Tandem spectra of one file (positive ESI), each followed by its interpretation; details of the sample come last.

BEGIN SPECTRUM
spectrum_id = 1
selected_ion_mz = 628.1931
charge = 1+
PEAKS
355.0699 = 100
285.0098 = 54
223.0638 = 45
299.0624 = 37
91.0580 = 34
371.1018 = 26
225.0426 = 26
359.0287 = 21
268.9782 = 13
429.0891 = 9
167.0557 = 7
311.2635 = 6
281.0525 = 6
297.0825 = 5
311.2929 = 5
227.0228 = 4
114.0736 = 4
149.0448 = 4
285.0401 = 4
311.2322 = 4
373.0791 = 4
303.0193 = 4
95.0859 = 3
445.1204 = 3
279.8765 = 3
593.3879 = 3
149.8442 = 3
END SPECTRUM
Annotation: Likely siloxane background ion. Retention 558 s.

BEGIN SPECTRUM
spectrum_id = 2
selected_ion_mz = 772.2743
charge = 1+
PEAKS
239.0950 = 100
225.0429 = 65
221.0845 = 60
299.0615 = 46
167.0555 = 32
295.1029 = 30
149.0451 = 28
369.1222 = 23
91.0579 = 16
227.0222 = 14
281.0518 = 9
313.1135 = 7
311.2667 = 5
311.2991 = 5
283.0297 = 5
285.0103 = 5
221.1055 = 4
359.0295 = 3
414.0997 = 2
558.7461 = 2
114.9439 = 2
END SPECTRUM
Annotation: Likely siloxane background ion. Retention 560 s.

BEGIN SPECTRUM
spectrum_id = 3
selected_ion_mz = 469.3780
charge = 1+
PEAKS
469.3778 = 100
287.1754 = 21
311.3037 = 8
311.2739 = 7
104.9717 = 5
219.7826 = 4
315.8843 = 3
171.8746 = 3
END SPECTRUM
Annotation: Tentative composition C26H55NaO3P+. Retention 564 s.
Candidates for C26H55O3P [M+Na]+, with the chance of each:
ditridecyl hydrogen phosphite, CCCCCCCCCCCCCOP(O)OCCCCCCCCCCCCC (42%)
other (58%)
Annotated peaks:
104.9717 H3NaO3P+
287.1754 C13H29NaO3P+
469.3778 precursor

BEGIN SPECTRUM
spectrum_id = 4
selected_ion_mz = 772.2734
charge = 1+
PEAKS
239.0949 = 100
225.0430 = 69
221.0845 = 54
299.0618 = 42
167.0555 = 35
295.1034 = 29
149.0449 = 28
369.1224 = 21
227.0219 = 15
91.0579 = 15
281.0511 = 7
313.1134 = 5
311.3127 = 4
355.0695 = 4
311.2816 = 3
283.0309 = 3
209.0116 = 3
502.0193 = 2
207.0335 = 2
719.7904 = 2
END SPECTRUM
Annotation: Likely siloxane background ion. Retention 566 s.

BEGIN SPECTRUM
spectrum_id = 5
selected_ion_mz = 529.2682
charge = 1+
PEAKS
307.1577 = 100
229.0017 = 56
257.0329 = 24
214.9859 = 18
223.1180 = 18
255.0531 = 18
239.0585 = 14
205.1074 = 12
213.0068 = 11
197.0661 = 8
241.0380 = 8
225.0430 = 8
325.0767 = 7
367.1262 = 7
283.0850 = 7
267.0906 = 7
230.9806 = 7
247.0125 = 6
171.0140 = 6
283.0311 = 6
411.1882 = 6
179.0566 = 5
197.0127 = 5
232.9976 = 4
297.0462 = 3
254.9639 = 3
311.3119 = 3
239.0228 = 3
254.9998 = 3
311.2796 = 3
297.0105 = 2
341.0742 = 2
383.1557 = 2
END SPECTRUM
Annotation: Ranked ion formulas (unconfirmed): C23H45O11S+ (94% of fragment height). If right, neutral C23H44O11S, [M+H]+. If C23H45O11S+: fragment formulas: 411.1882 C17H31O11+, 367.1262 C14H23O11+, 325.0767 C11H17O11+, 307.1577 C14H27O5S+, 283.0850 C10H19O7S+, 283.0311 C8H11O11+, 267.0906 C10H19O6S+, 257.0329 C7H13O8S+, 247.0125 C5H11O9S+, 241.0380 C7H13O7S+, 239.0585 C8H15O6S+, 232.9976 C4H9O9S+, 230.9806 C4H7O9S+, 229.0017 C5H9O8S+, 225.0430 C7H13O6S+, 223.1180 C9H19O6+, 214.9859 C4H7O8S+, 213.0068 C5H9O7S+, 205.1074 C9H17O5+, 197.0661 C6H13O7+, 197.0127 C5H9O6S+, 179.0566 C6H11O6+, 171.0140 C3H7O8+. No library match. Retention 567 s.

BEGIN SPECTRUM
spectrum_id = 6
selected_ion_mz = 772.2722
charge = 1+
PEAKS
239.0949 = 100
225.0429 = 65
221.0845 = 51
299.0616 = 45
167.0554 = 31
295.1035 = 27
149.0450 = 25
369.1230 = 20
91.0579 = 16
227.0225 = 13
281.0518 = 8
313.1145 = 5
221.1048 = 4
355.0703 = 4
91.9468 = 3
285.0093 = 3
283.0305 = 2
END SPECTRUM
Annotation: Likely siloxane background ion. Retention 571 s.

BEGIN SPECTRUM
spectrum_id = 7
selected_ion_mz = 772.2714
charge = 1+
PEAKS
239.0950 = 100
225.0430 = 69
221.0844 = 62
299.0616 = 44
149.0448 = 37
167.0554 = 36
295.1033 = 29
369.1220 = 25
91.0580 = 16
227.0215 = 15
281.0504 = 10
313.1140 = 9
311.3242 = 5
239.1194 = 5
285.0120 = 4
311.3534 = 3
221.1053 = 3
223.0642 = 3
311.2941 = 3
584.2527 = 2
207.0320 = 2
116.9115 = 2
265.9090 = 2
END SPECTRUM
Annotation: Likely siloxane background ion. Retention 574 s.

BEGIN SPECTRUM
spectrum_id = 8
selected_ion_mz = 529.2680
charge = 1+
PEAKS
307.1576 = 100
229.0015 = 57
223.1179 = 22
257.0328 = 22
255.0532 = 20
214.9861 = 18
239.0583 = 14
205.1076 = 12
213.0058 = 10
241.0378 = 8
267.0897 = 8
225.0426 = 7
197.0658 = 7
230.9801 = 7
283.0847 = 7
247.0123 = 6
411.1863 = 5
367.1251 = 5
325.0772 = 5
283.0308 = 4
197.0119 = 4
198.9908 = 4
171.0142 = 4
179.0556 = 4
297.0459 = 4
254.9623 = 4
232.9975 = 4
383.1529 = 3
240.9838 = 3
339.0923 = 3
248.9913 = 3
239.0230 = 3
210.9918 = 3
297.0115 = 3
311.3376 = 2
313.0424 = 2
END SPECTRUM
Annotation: Ranked ion formulas (unconfirmed): C23H45O11S+ (92% of fragment height). If right, neutral C23H44O11S, [M+H]+. If C23H45O11S+: fragments: 367.1251 C14H23O11+, 325.0772 C11H17O11+, 307.1576 C14H27O5S+, 283.0847 C10H19O7S+, 283.0308 C8H11O11+, 267.0897 C10H19O6S+, 257.0328 C7H13O8S+, 255.0532 C8H15O7S+, 247.0123 C5H11O9S+, 241.0378 C7H13O7S+, 239.0583 C8H15O6S+, 229.0015 C5H9O8S+, 225.0426 C7H13O6S+, 223.1179 C9H19O6+, 214.9861 C4H7O8S+, 205.1076 C9H17O5+, 198.9908 C4H7O7S+, 197.0658 C6H13O7+, 197.0119 C5H9O6S+, 171.0142 C3H7O8+. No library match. Retention 577 s.

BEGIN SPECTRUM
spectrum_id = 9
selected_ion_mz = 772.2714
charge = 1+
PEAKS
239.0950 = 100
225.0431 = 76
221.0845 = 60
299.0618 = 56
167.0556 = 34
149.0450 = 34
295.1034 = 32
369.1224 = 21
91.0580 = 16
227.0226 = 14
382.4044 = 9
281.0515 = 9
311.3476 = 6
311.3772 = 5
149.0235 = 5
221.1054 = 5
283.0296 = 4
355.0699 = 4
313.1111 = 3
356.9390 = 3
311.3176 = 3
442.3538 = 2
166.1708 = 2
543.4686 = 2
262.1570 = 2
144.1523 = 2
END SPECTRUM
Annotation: Likely siloxane background ion. Retention 581 s.

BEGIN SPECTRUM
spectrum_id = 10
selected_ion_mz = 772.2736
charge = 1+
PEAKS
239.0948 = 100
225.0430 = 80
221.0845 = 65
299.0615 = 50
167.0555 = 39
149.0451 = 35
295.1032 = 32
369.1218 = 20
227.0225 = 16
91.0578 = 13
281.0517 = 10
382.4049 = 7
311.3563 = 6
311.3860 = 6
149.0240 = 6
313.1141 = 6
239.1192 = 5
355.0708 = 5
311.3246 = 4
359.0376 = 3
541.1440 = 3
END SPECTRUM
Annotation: Likely siloxane background ion. Retention 582 s.

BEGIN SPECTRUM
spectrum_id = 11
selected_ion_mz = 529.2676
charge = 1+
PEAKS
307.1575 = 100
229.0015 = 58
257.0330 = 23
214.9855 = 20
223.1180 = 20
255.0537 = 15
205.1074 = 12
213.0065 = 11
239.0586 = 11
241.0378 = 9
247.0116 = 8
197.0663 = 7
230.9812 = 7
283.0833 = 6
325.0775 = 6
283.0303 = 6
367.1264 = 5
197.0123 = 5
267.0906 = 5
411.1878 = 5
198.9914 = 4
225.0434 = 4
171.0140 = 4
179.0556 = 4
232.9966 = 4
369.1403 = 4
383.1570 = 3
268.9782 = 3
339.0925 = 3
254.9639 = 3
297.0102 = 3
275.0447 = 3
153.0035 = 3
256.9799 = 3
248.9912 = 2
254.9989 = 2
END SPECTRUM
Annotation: Ranked ion formulas (unconfirmed): C23H45O11S+ (96% of fragment height). If right, neutral C23H44O11S, [M+H]+. If C23H45O11S+: fragments: 411.1878 C17H31O11+, 367.1264 C14H23O11+, 325.0775 C11H17O11+, 307.1575 C14H27O5S+, 283.0833 C13H15O7+, 283.0303 C8H11O11+, 267.0906 C10H19O6S+, 257.0330 C7H13O8S+, 255.0537 C8H15O7S+, 241.0378 C7H13O7S+, 239.0586 C8H15O6S+, 230.9812 C4H7O9S+, 229.0015 C5H9O8S+, 225.0434 C7H13O6S+, 223.1180 C9H19O6+, 214.9855 C4H7O8S+, 213.0065 C5H9O7S+, 205.1074 C9H17O5+, 198.9914 C4H7O7S+, 197.0663 C6H13O7+, 197.0123 C5H9O6S+. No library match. Retention 583 s.

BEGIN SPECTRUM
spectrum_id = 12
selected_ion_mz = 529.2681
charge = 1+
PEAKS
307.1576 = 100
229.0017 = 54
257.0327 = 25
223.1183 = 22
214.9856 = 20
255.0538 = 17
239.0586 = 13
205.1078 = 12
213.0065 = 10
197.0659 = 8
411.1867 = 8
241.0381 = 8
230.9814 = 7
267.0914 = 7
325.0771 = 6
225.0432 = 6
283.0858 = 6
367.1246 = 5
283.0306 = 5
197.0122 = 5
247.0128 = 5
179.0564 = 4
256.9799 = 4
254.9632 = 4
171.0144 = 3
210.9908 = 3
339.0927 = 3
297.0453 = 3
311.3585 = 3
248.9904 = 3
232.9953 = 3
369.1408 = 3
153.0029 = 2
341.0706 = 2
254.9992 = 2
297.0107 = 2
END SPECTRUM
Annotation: Ranked ion formulas (unconfirmed): C23H45O11S+ (100% of fragment height). If right, neutral C23H44O11S, [M+H]+. If C23H45O11S+: fragment formulas: 367.1246 C14H23O11+, 325.0771 C11H17O11+, 307.1576 C14H27O5S+, 283.0858 C10H19O7S+, 283.0306 C8H11O11+, 267.0914 C10H19O6S+, 257.0327 C7H13O8S+, 255.0538 C8H15O7S+, 247.0128 C5H11O9S+, 241.0381 C7H13O7S+, 239.0586 C8H15O6S+, 230.9814 C4H7O9S+, 229.0017 C5H9O8S+, 225.0432 C7H13O6S+, 223.1183 C9H19O6+, 214.9856 C4H7O8S+, 213.0065 C5H9O7S+, 205.1078 C9H17O5+, 197.0659 C6H13O7+, 197.0122 C5H9O6S+, 179.0564 C6H11O6+. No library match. Retention 588 s.

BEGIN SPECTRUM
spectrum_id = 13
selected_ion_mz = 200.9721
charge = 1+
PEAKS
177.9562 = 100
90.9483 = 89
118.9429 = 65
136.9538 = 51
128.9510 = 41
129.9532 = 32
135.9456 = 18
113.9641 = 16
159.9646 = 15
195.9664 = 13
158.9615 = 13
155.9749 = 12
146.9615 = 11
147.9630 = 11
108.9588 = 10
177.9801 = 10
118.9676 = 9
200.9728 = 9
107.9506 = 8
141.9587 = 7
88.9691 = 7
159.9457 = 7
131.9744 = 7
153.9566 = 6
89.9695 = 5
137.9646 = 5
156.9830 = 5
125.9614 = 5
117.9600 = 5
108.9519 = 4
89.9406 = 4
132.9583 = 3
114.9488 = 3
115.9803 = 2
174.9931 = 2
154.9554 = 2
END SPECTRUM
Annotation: Likely inorganic or metal-containing ion. Retention 640 s.

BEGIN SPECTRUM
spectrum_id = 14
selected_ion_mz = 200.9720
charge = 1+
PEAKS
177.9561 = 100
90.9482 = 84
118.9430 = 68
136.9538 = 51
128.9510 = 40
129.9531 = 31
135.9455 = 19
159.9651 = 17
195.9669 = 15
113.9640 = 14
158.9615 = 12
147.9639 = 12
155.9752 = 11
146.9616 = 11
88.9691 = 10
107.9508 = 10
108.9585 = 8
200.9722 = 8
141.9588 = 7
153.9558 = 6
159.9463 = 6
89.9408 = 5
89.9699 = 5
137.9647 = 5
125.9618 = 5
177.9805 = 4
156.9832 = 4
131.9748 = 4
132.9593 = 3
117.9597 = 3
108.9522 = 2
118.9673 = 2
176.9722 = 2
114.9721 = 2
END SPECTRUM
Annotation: Likely inorganic or metal-containing ion. Retention 651 s.

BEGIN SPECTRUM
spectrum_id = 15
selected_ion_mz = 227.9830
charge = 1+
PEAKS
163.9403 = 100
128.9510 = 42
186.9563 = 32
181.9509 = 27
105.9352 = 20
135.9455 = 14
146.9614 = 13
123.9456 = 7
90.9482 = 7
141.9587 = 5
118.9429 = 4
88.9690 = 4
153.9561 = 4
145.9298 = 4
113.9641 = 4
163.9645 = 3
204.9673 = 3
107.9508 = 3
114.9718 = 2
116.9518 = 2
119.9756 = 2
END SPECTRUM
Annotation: Likely inorganic or metal-containing ion. Retention 651 s.

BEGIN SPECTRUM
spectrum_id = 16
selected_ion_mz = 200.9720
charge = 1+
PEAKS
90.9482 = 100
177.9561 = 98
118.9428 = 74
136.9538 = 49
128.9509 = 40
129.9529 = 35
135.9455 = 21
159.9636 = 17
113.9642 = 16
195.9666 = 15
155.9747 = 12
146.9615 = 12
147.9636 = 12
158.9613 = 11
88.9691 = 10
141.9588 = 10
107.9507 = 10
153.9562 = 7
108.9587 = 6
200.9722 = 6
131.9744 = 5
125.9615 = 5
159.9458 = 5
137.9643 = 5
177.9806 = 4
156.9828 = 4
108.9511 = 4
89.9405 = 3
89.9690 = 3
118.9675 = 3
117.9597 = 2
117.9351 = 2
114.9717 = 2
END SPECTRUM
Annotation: Likely inorganic or metal-containing ion. Retention 656 s.

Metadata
Mass spectrometer: Q Exactive
Run type: blank
Study: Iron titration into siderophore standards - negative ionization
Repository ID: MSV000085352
